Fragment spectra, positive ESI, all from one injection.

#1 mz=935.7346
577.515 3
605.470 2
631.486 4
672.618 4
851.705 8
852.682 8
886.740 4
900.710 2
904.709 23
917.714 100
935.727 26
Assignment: Best ion formula, uncertain: C57H100NaO8+. Another ion of the same compound would help confirm this. Observed at 8.9 min.

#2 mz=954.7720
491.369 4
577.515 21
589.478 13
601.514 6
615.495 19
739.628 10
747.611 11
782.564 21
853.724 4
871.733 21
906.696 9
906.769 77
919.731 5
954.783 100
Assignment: Composition C57H105NNaO8+; not identified further. Another ion of the same compound would help confirm this. Observed at 8.9 min.

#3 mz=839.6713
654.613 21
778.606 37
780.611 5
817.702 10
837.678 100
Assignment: Best ion formula, uncertain: C47H95N2NaO6P+. The selected precursor is its M+2 isotope peak. Observed at 8.5 min.

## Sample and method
Sample origin: Homo sapiens
Run details: material: plasma
Dataset: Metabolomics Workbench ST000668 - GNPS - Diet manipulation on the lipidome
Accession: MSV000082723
